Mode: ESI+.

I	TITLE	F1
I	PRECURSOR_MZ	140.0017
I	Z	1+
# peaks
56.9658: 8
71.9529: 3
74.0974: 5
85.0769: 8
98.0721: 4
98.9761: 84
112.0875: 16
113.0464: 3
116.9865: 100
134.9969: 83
Reads as inorganic or metal-containing ion. RT = 21.3 min

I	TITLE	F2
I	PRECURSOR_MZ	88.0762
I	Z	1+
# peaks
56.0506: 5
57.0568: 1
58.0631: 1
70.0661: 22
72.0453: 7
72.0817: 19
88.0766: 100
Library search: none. No confident formula. Small ions: 72.0817 C4H10N+, 72.0453 C3H6NO+, 70.0661 C4H8N+. Often a marker: 70.0661 (proline immonium); isomers are possible. RT = 20.9 min

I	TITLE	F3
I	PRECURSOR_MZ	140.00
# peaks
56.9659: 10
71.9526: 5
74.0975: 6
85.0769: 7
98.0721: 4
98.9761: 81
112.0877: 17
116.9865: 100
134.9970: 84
Reads as inorganic or metal-containing ion. RT = 21.2 min

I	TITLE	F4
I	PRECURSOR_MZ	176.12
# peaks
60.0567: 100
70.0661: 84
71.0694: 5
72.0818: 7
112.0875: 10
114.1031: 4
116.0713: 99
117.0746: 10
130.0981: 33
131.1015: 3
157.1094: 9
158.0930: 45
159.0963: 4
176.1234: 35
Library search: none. No confident formula. Small ions: 70.0661 C4H8N+. Often a marker: 70.0661 (proline immonium); isomers are possible. RT = 21.0 min

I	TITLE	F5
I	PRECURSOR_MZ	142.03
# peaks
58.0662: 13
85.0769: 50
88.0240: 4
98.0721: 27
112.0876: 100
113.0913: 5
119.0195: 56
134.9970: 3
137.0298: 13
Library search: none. No confident formula. RT = 21.2 min

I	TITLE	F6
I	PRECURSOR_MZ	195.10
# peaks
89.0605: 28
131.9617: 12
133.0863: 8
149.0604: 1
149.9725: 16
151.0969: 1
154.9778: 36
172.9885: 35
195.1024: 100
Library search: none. No confident formula. Small ions: 133.0863 C6H13O3+, 89.0605 C4H9O2+. Often a marker: 133.0863 (polyethylene glycol unit), 89.0605 (polyethylene glycol unit); isomers are possible. RT = 21.1 min

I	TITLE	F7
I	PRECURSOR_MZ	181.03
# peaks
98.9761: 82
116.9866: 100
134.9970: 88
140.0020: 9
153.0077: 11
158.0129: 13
Probably not a sample metabolite as such: calcium adduct ion, CaC9H10Na+. RT = 21.1 min

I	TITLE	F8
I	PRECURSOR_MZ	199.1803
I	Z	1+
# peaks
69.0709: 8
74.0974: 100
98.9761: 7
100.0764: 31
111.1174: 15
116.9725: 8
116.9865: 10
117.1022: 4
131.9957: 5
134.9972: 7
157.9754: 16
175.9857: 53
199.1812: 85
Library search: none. No confident formula. Small ions: 111.1174 C8H15+, 100.0764 C5H10NO+, 74.0974 C4H12N+, 69.0709 C5H9+. RT = 20.9 min

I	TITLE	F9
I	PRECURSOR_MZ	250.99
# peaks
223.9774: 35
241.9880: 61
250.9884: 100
Reads as inorganic or metal-containing ion. RT = 21.1 min

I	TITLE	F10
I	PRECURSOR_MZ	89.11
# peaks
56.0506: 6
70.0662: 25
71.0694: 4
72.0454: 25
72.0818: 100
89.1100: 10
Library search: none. No confident formula. Small ions: 72.0818 C4H10N+. RT = 20.9 min

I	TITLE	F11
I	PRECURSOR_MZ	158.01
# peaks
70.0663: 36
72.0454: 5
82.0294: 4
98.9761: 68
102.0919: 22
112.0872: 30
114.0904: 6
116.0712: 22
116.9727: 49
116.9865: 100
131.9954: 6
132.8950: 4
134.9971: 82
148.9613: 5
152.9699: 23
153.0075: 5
Reads as inorganic or metal-containing ion. RT = 21.1 min

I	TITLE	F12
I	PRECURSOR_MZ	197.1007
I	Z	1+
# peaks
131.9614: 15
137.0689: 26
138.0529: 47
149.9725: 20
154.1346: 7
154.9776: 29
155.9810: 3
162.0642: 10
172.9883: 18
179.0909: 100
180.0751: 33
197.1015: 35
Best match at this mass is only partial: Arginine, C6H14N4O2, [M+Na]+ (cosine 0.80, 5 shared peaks). No confident formula. RT = 21.1 min

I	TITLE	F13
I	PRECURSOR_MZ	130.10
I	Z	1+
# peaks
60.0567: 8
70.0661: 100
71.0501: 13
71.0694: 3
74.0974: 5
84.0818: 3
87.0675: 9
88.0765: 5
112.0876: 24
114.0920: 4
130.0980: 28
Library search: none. No confident formula. Small ions: 74.0974 C4H12N+, 71.0501 C4H7O+. RT = 21.0 min

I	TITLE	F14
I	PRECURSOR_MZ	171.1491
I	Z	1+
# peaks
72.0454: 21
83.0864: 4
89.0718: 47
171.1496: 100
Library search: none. No confident formula. Small ions: 89.0718 C3H9N2O+, 83.0864 C6H11+, 72.0454 C3H6NO+. RT = 21.4 min

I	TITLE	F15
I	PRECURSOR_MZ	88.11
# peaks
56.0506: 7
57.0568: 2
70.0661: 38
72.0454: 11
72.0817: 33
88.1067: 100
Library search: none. No confident formula. RT = 20.8 min

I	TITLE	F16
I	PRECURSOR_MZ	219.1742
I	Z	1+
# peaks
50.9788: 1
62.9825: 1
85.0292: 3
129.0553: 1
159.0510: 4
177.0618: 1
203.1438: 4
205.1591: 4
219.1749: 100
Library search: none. No confident formula. RT = 21.0 min

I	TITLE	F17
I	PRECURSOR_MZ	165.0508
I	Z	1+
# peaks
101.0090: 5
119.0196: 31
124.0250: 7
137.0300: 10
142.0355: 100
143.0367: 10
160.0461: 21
Probably not a sample metabolite as such: magnesium adduct ion, MgC6H9N2O2+. RT = 21.3 min

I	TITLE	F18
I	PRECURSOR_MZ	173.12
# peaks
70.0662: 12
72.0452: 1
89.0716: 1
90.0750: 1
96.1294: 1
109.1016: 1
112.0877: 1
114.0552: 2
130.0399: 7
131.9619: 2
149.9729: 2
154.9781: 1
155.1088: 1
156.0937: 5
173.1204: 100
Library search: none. No confident formula. RT = 21.0 min

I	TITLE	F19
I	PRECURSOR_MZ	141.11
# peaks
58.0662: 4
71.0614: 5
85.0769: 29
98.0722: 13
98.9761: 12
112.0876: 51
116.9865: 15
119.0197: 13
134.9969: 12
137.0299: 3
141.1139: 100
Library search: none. No confident formula. RT = 21.2 min

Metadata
Instrument: Q Exactive
Preparation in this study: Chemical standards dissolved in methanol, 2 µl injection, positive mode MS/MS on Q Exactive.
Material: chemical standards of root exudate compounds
Run type: standard
Method: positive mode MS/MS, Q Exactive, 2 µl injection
Extract: methanol
Data set: Library of exudate compounds
MassIVE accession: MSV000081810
